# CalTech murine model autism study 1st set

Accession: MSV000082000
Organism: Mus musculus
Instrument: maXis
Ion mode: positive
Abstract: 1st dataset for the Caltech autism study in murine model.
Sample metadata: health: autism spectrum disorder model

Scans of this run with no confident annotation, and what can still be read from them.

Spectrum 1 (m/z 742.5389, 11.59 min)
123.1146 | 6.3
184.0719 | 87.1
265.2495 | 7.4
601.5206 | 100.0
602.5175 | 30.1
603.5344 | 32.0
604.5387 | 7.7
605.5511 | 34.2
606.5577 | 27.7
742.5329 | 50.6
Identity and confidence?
Composition C41H77NO8P+; not identified further.

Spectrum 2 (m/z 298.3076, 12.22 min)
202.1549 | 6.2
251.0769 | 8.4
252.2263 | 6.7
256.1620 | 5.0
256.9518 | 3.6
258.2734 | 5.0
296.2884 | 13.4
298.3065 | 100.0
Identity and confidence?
Best ion formula, uncertain: C19H40NO+. This scan alone may not settle the call.

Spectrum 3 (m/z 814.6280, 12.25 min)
86.0948 | 4.0
146.9808 | 7.5
184.0715 | 100.0 "C5H15NO4P+"
185.0754 | 6.3
627.5297 | 5.7
810.6011 | 15.1
811.6014 | 25.5
811.6667 | 6.9
812.6152 | 17.6
814.6357 | 13.4 "C46H89NO8P+ precursor"
Identity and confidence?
Ion C46H89NO8P+, likely [M+H]+ of C46H88NO8P; structure open. Class: Glycerophospholipids. This scan alone may not settle the call. Confidence 0.84.

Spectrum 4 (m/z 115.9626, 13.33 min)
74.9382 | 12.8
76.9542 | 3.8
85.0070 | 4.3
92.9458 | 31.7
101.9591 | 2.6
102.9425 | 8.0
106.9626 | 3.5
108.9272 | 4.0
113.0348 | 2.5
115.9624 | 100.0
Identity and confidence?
Likely inorganic or metal-containing ion. This scan alone may not settle the call. Confidence 0.61.

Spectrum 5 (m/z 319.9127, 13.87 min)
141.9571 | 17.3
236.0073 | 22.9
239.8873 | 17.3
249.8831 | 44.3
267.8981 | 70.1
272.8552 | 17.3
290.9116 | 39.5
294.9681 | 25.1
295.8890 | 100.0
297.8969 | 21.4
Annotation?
Unknown.

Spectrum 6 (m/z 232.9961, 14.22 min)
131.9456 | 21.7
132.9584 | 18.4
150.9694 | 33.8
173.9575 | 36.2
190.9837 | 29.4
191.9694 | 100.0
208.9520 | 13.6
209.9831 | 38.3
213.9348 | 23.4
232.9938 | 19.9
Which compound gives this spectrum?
Mass differences fit C2H2O to 190.9837.

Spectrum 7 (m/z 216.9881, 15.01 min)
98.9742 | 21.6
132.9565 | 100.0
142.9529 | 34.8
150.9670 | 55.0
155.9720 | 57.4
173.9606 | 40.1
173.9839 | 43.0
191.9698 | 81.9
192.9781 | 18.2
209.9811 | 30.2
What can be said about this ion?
Likely inorganic or metal-containing ion. Confidence 0.80.

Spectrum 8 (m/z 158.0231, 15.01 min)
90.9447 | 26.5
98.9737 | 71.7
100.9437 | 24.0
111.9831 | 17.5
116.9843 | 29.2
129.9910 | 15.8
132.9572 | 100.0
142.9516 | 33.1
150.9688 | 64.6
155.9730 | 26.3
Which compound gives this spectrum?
Likely inorganic or metal-containing ion. Confidence 0.80.
